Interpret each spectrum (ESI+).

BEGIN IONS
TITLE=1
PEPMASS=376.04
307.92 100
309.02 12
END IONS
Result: Likely inorganic or metal-containing ion. A better scan would help confirm this. Estimated probability 0.78. Retention 8.5 min. Collision energy 35.

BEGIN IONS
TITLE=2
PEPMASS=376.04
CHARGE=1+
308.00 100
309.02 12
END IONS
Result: Tentative composition C15H17Cl3N3O2+. Retention 8.6 min. Collision energy 35.

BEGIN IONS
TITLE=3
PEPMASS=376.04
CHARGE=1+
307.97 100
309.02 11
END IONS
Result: Likely inorganic or metal-containing ion. A better scan would help confirm this. Estimated probability 0.78. Retention 8.6 min. Collision energy 35.

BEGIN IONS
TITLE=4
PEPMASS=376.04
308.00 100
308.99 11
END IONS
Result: Likely inorganic or metal-containing ion. A better scan would help confirm this. Estimated probability 0.78. Retention 8.6 min. Collision energy 35.

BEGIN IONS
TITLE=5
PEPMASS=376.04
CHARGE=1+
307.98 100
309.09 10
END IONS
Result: Likely inorganic or metal-containing ion. A better scan would help confirm this. Estimated probability 0.78. Retention 8.6 min. Collision energy 35.

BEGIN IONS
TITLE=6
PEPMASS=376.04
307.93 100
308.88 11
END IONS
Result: Likely inorganic or metal-containing ion. A better scan would help confirm this. Estimated probability 0.78. Retention 8.6 min. Collision energy 35.

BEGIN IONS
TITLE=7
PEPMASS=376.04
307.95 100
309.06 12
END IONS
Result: Tentative composition C15H17Cl3N3O2+. Retention 8.6 min. Collision energy 35.

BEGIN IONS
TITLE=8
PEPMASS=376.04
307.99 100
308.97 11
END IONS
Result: Likely inorganic or metal-containing ion. A better scan would help confirm this. Estimated probability 0.78. Retention 8.7 min. Collision energy 35.

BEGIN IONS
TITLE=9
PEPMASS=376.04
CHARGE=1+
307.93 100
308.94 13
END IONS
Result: Likely inorganic or metal-containing ion. Estimated probability 0.80. Retention 8.7 min. Collision energy 35.

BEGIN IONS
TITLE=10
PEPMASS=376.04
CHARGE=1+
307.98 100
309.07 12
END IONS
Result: Likely inorganic or metal-containing ion. A better scan would help confirm this. Estimated probability 0.78. Retention 8.7 min. Collision energy 35.

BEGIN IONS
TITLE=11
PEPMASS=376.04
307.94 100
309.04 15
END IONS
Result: Likely inorganic or metal-containing ion. A better scan would help confirm this. Estimated probability 0.78. Retention 8.7 min. Collision energy 35.

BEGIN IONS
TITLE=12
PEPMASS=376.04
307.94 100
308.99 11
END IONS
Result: Likely inorganic or metal-containing ion. A better scan would help confirm this. Estimated probability 0.78. Retention 8.7 min. Collision energy 35.

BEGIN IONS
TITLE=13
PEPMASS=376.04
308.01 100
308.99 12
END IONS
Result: Likely inorganic or metal-containing ion. A better scan would help confirm this. Estimated probability 0.78. Retention 8.7 min. Collision energy 35.

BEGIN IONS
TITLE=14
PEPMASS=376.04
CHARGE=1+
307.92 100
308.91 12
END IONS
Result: Tentative composition C15H17Cl3N3O2+. Retention 8.7 min. Collision energy 35.

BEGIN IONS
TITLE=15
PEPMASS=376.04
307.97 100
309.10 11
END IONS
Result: Likely inorganic or metal-containing ion. A better scan would help confirm this. Estimated probability 0.78. Retention 8.8 min. Collision energy 35.

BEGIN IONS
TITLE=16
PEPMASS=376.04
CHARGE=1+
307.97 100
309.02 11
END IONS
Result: Likely inorganic or metal-containing ion. A better scan would help confirm this. Estimated probability 0.78. Retention 8.8 min. Collision energy 35.

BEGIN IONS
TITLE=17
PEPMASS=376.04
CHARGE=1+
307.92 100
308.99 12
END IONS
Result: Likely inorganic or metal-containing ion. A better scan would help confirm this. Estimated probability 0.78. Retention 8.8 min. Collision energy 35.

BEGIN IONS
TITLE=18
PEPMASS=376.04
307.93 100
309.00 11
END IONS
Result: Likely inorganic or metal-containing ion. A better scan would help confirm this. Estimated probability 0.78. Retention 8.8 min. Collision energy 35.

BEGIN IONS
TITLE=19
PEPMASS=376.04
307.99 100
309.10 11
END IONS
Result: Likely inorganic or metal-containing ion. A better scan would help confirm this. Estimated probability 0.78. Retention 8.8 min. Collision energy 35.

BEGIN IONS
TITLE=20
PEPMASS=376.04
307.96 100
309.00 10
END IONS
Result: Likely inorganic or metal-containing ion. A better scan would help confirm this. Estimated probability 0.78. Retention 8.8 min. Collision energy 35.

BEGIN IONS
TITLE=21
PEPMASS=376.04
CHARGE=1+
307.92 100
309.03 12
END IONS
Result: Likely inorganic or metal-containing ion. A better scan would help confirm this. Estimated probability 0.78. Retention 8.9 min. Collision energy 35.

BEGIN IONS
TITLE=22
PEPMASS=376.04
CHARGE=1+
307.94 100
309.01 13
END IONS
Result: Likely inorganic or metal-containing ion. A better scan would help confirm this. Estimated probability 0.78. Retention 8.9 min. Collision energy 35.

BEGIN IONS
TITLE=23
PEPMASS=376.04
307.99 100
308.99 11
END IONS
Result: Likely inorganic or metal-containing ion. A better scan would help confirm this. Estimated probability 0.78. Retention 8.9 min. Collision energy 35.

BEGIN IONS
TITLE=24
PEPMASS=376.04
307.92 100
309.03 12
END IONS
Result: Likely inorganic or metal-containing ion. A better scan would help confirm this. Estimated probability 0.78. Retention 8.9 min. Collision energy 35.

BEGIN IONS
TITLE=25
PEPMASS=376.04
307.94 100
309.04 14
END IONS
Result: Likely inorganic or metal-containing ion. A better scan would help confirm this. Estimated probability 0.78. Retention 8.9 min. Collision energy 35.

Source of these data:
Listed for the study as a whole: Arabidopsis thaliana, blank sample
Instrument: LTQ-FT (Thermo Fisher Scientific)
Run details: organism: Arabidopsis thaliana; tissue: leaf; ecotype: Col-0
Data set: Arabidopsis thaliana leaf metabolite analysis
